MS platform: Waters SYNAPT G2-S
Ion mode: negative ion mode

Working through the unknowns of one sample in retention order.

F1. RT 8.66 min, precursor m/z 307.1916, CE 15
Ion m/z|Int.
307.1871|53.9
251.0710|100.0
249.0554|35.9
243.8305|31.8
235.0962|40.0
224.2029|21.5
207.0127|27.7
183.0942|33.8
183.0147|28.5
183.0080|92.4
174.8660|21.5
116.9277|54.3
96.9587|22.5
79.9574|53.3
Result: Ion formula probably C18H27O4-. This scan alone may not settle the call. Much of the strong signal is not assigned to this ion. The spectrum may be mixed.

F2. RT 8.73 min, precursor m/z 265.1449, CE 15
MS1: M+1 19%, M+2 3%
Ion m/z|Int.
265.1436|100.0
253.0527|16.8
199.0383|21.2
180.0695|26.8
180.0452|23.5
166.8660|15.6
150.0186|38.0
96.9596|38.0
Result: Composition C15H21O4-; not identified further. This scan alone may not settle the call. Much of the strong signal is not assigned to this ion.

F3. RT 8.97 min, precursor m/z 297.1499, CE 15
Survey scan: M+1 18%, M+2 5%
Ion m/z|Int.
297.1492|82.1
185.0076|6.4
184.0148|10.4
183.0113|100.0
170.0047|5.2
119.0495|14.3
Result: Formula candidates: C16H22FO4- (score 0.69, explains 57%). Top candidate: [M-H]- of C16H23FO4. Assuming C16H22FO4-: peaks explained: 183.0113 C8H4FO4-, 119.0495 C8H7O-. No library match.

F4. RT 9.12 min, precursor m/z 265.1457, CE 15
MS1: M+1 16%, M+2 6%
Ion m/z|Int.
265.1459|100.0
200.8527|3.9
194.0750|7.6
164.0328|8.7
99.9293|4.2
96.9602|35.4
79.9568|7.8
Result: Likely Dodecyl sulfate, CCCCCCCCCCCCOS(=O)(=O)O or a close isomer (C12H26O4S, [M-H]-). This scan alone may not settle the call. Confidence 0.85.
Peak formulas, by exact mass: 96.9602 HO4S- | 265.1459 precursor
Candidates for C12H26O4S [M-H]-, with the chance of each: Dodecyl sulfate, CCCCCCCCCCCCOS(=O)(=O)O 0.85 | not listed 0.15

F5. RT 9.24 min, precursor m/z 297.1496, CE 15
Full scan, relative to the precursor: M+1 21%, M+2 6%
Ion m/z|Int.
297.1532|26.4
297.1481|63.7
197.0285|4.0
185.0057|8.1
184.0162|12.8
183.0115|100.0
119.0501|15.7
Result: Ion formula probably C19H21O3-. This scan alone may not settle the call.

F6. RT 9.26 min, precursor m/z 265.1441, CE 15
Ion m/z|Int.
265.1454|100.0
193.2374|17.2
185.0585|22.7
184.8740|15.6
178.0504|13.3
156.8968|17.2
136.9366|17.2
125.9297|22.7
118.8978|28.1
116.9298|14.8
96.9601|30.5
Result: Ion formula probably C15H21O4-. This scan alone may not settle the call. Much of the strong signal is not assigned to this ion. The spectrum may be mixed.

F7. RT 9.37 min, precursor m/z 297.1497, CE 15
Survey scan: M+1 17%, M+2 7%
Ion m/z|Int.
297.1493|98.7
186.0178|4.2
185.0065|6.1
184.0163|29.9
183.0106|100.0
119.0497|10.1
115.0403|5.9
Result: Ion formula probably C19H21O3-. This scan alone may not settle the call. Confidence 0.69.
Peak formulas, by exact mass: 115.0403 C5H7O3- | 119.0497 C8H7O- | 297.1493 precursor

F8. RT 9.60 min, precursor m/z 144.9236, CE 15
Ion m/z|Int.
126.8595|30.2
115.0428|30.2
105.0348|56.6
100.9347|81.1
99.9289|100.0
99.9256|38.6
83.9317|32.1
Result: Reads as metal adduct ion. This scan alone may not settle the call. Confidence 0.67. The spectrum may be mixed.

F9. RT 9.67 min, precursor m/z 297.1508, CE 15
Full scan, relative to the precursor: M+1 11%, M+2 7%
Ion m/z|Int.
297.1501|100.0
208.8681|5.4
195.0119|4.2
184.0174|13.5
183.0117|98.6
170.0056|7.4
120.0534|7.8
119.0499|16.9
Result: Formula candidates: C16H25O3S- (score 0.10, explains 36%). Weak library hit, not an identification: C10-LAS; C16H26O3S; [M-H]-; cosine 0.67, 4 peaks.

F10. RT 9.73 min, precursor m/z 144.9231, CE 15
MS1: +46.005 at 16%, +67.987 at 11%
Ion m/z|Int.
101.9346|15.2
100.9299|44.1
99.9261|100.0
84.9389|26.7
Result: Reads as inorganic or metal-containing ion. This scan alone may not settle the call. Confidence 0.76.

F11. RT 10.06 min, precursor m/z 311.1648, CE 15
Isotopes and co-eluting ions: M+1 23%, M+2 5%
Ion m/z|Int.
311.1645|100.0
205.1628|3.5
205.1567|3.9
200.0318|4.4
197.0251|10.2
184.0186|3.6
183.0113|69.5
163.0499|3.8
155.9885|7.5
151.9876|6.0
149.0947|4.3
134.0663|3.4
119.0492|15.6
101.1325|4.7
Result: Ion formula probably C20H23O3-.

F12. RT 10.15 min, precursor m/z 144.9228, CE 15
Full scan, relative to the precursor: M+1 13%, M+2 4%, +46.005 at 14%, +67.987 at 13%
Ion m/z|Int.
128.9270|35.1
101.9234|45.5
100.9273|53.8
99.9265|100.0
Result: Reads as inorganic or metal-containing ion. This scan alone may not settle the call. Confidence 0.78.

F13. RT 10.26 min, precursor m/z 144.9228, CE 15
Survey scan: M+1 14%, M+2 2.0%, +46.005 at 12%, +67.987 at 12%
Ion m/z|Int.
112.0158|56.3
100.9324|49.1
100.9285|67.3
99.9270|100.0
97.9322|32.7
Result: Reads as inorganic or metal-containing ion. This scan alone may not settle the call. Confidence 0.78.

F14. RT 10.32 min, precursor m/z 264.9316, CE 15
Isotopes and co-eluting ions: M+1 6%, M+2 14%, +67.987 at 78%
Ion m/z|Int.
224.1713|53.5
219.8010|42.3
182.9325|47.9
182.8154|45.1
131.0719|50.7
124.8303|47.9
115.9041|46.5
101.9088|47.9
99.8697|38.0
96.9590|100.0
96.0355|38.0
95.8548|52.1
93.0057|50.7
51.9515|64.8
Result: No confident formula. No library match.

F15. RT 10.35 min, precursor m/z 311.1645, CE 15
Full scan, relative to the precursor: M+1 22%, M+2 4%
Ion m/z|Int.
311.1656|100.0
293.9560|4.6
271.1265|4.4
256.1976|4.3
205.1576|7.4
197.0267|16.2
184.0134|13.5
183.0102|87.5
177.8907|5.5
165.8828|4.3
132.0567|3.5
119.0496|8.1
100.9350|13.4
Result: Formula candidates: C20H23O3- (score 0.26, explains 27%). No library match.

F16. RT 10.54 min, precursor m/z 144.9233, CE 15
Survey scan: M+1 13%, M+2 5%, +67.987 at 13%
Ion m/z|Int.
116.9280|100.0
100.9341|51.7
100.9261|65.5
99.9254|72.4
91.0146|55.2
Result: Reads as inorganic or metal-containing ion. This scan alone may not settle the call. Confidence 0.78.

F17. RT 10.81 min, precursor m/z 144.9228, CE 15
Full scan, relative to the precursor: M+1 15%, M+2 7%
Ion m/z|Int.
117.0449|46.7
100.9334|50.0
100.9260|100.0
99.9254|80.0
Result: Reads as inorganic or metal-containing ion. This scan alone may not settle the call. Confidence 0.78.

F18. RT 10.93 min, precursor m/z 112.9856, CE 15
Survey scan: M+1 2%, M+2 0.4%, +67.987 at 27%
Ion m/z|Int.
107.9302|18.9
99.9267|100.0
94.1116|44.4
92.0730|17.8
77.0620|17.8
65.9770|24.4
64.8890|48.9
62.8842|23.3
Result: No confident formula. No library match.

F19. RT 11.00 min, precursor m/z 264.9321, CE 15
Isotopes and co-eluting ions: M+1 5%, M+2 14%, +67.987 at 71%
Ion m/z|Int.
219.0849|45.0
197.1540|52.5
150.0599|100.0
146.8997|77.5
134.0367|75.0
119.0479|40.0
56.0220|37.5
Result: Reads as inorganic or metal-containing ion. This scan alone may not settle the call. Confidence 0.78.

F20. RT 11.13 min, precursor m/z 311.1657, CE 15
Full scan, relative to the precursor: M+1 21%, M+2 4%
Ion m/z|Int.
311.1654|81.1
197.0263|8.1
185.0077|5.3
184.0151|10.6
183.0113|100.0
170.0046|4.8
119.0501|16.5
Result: Formula candidates: C17H27O3S- (score 0.43, explains 61%). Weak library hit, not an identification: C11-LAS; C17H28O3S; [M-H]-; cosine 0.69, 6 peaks.

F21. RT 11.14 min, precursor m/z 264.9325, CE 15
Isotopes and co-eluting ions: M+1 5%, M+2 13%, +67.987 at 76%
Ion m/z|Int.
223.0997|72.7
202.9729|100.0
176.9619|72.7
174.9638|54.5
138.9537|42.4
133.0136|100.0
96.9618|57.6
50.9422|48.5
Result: Reads as inorganic or metal-containing ion. This scan alone may not settle the call. Confidence 0.78.

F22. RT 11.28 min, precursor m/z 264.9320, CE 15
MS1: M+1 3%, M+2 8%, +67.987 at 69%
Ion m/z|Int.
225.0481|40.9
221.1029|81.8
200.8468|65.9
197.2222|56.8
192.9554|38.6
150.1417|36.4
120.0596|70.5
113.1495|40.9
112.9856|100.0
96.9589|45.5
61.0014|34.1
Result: Reads as inorganic or metal-containing ion. This scan alone may not settle the call. Confidence 0.78.

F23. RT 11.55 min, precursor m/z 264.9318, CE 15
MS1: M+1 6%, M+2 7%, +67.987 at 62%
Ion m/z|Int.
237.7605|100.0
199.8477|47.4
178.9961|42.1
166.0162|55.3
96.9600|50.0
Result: Reads as inorganic or metal-containing ion. This scan alone may not settle the call. Confidence 0.78.

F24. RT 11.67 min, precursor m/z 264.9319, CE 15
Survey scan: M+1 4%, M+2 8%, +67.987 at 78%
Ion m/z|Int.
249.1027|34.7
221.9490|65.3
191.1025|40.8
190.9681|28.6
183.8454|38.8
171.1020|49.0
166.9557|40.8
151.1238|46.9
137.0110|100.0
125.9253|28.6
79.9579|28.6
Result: Reads as inorganic or metal-containing ion. This scan alone may not settle the call. Confidence 0.78.

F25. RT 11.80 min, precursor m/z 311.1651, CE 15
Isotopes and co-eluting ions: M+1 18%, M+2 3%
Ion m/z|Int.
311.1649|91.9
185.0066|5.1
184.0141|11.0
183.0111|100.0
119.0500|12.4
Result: No confident formula. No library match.

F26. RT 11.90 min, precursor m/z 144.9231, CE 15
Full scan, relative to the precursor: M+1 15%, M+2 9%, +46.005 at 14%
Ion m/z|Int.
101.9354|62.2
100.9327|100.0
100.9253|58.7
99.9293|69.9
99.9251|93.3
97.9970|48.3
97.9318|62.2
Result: Reads as metal adduct ion. This scan alone may not settle the call. Confidence 0.76.

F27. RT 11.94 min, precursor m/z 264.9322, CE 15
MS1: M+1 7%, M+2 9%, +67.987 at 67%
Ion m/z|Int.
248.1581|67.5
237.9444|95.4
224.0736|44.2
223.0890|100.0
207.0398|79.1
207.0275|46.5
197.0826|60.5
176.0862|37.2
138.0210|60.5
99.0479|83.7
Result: Reads as inorganic or metal-containing ion. This scan alone may not settle the call. Confidence 0.78.

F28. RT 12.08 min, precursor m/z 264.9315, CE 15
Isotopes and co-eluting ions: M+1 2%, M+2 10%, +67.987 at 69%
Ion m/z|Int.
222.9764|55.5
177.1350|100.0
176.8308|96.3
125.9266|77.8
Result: Reads as inorganic or metal-containing ion. This scan alone may not settle the call. Confidence 0.78.

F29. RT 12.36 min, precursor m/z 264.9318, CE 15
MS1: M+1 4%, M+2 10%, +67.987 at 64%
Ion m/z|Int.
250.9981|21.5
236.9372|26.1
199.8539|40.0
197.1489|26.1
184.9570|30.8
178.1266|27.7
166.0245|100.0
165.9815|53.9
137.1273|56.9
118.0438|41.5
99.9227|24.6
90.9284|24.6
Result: Reads as inorganic or metal-containing ion. This scan alone may not settle the call. Confidence 0.78.
